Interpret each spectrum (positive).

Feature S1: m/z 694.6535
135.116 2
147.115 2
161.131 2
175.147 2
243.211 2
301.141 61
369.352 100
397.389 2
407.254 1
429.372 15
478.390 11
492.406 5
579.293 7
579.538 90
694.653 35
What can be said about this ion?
Ion formula probably C47H84NO2+. Class: Steroids and steroid derivatives. Confidence 0.78. tR 659 s.
Peak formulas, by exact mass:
- 369.352 C27H45+
- 429.372 C29H49O2+
- 694.653 C47H84NO2+ (precursor)

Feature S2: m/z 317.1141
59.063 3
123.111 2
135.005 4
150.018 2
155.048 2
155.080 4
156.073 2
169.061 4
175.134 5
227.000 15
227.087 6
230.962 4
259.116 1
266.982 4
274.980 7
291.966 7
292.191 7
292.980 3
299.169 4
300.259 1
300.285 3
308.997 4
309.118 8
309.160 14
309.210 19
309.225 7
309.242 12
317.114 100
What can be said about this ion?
Ion formula probably C16H22KO4+. This scan alone may not settle the call. tR 692 s.

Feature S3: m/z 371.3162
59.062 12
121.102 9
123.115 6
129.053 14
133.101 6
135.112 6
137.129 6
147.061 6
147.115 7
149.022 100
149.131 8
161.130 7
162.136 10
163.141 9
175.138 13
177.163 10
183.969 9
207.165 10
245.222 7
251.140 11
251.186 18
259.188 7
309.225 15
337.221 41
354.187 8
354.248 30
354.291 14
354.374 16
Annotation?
Ion formula probably C22H43O4+. tR 669 s.

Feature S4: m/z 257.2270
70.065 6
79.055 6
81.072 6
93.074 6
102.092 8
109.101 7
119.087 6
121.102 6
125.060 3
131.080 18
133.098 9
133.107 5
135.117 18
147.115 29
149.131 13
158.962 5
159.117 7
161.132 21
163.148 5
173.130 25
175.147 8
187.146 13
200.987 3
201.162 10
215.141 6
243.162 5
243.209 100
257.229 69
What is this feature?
Tentative formulas, best first: C19H29+, score 0.65. Assuming C19H29+: fragments: 243.209 C18H27+, 201.162 C15H21+, 175.147 C13H19+, 163.148 C12H19+, 161.132 C12H17+, 159.117 C12H15+, 149.131 C11H17+, 135.117 C10H15+, 121.102 C9H13+, 109.101 C8H13+. tR 655 s.

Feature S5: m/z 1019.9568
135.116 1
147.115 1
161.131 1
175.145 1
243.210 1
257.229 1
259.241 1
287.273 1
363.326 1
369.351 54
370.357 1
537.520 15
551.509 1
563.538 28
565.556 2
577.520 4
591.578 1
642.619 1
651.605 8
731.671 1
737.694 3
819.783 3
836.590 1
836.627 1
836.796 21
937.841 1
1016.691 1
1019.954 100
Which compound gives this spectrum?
Ion formula probably C72H123O2+. tR 657 s.

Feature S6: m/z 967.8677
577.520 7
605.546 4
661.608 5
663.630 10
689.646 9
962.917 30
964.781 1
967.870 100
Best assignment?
The ion is C61H116NaO6+. Class: Glycerolipids. Another ion of the same compound would help confirm this. Confidence 0.98. tR 690 s.

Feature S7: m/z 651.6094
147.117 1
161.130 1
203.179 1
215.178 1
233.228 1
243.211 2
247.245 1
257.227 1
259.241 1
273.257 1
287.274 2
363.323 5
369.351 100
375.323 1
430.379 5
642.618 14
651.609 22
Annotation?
A weak lead: CE 18:1, C45H78O2, [M+H]+. Confidence 0.57. tR 657 s.
Peak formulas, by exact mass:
- 363.323 C24H43O2+
- 369.351 C27H45+
- 651.609 C45H79O2+ (precursor)

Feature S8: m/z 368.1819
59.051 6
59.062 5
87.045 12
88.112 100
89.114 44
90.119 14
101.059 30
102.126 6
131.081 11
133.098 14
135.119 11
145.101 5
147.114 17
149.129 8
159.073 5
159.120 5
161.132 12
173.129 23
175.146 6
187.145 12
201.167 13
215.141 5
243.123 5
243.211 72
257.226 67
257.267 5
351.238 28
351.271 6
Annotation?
Small ions: 161.132 C12H17+, 145.101 C11H13+, 88.112 C5H14N+, 87.045 C4H7O2+. tR 655 s.

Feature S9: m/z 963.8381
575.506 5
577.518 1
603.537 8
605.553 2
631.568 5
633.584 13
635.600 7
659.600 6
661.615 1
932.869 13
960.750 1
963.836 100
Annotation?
Ion formula probably C63H111O6+. Confidence 0.69. tR 662 s.
Peak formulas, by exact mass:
- 575.506 C37H67O4+
- 577.518 C37H69O4+
- 603.537 C39H71O4+
- 605.553 C39H73O4+
- 631.568 C41H75O4+
- 633.584 C41H77O4+
- 635.600 C41H79O4+
- 659.600 C43H79O4+
- 661.615 C43H81O4+
- 963.836 C63H111O6+ (precursor)

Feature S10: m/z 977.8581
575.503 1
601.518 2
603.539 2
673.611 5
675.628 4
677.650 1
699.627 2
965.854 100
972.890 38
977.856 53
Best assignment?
Ion formula probably C64H113O6+. tR 675 s.
Peak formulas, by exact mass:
- 673.611 C44H81O4+
- 675.628 C44H83O4+
- 977.856 C64H113O6+ (precursor)

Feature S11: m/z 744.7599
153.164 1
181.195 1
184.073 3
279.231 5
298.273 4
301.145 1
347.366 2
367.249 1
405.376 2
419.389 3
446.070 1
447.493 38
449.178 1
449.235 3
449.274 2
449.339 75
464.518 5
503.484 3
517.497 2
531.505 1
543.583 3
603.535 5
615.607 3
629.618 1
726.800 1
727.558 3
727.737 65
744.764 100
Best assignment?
Likely formula C50H94O2 ([M+NH4]+, ion C50H98NO2+). Confidence 0.76. tR 683 s.
Peak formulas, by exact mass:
- 279.231 C18H31O2+
- 298.273 C18H36NO2+
- 447.493 C32H63+
- 464.518 C32H66N+
- 503.484 C34H63O2+
- 543.583 C39H75+
- 615.607 C42H79O2+
- 727.737 C50H95O2+ (loss of NH3)
- 744.764 C50H98NO2+ (precursor)
Possible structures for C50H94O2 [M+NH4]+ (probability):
- dotriacontyl (9Z,12Z,15Z)-octadeca-9,12,15-trienoate, CCC=CCC=CCC=CCCCCCCCC(=O)OCCCCCCCCCCCCCCCCCCCCCCCCCCCCCCCC (28%)
- CCC=CCC=CCC=CCCCCCCCC(=O)OCCCCCCCCCCCCCCCCCCCCCCCCCCCCC(C)CC (8%)
- CCC=CCC=CCC=CCCCCCCCC(=O)OCCCCCCCCCCCCCCCCCCCCCCCCCCCCCC(C)C (7%)
- none of these (57%)

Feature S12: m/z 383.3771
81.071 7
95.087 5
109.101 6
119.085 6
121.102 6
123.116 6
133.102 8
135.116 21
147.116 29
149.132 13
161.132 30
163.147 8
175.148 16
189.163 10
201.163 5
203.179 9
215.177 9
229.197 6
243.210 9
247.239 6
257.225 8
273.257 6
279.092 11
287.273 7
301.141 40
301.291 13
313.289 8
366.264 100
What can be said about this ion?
Small ions: 161.132 C12H17+, 149.132 C11H17+, 147.116 C11H15+, 133.102 C10H13+, 121.102 C9H13+, 119.085 C9H11+, 109.101 C8H13+, 95.087 C7H11+, 81.071 C6H9+. tR 661 s.

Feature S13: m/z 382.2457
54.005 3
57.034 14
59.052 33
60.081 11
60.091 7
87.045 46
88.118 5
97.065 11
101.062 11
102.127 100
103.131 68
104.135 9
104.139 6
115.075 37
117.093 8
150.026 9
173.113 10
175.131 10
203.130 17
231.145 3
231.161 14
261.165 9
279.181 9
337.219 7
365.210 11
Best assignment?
Small ions: 102.127 C6H16N+, 97.065 C6H9O+, 87.045 C4H7O2+, 60.081 C3H10N+, 57.034 C3H5O+. tR 673 s.

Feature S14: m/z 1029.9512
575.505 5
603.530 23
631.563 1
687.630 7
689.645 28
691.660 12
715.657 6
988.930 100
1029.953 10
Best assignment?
Ion formula probably C65H125N2O6+. Another ion of the same compound would help confirm this. Confidence 0.69. tR 693 s.
Peak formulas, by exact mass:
- 575.505 C37H67O4+
- 687.630 C45H83O4+
- 689.645 C45H85O4+
- 691.660 C45H87O4+
- 988.930 C63H122NO6+ (loss of C2H3N)
- 1029.953 C65H125N2O6+ (precursor)

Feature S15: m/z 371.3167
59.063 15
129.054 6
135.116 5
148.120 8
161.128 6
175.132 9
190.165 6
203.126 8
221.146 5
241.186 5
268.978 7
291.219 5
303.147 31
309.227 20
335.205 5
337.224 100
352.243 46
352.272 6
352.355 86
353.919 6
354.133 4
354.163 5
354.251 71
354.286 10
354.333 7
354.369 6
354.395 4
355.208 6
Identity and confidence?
Ion formula probably C22H43O4+. This spectrum alone may not be enough to confirm it. Much of the strong signal is not assigned to this ion. tR 695 s.

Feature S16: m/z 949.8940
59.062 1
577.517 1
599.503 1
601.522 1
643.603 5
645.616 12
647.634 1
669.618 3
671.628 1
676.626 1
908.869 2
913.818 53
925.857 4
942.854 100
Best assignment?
The ion is C59H117N2O6+. Another ion of the same compound would help confirm this. Much of the strong signal is not assigned to this ion. tR 675 s.

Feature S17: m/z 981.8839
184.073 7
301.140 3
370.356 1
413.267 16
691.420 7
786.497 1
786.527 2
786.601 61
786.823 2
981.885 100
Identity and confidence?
The ion is C62H118NaO6+. Another ion of the same compound would help confirm this. tR 699 s.

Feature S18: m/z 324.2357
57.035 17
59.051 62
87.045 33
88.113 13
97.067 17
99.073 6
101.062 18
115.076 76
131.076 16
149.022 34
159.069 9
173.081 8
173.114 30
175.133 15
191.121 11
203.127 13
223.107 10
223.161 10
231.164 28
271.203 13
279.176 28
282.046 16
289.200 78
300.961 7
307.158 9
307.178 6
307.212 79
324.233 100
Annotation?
Neutral losses: C2H7N to 279.176. Small ions: 88.113 C5H14N+, 87.045 C4H7O2+. tR 697 s.

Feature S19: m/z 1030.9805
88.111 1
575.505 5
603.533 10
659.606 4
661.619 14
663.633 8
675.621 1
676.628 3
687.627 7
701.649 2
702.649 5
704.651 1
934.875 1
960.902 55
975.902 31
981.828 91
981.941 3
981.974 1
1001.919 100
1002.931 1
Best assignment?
Ion formula probably C66H128NO6+. Much of the strong signal is not assigned to this ion. tR 678 s.

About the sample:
Method: QTOF positive mode
Run type: pooled QC
Title: Metabolomics Workbench ST000681 - GNPS - Retinal tissue knockout to study efflux of cholesterol (AGCA1/G1 double KO - TY and LysM cre)
Tags: Metabolomics Workbench, ST000681, MS analysis
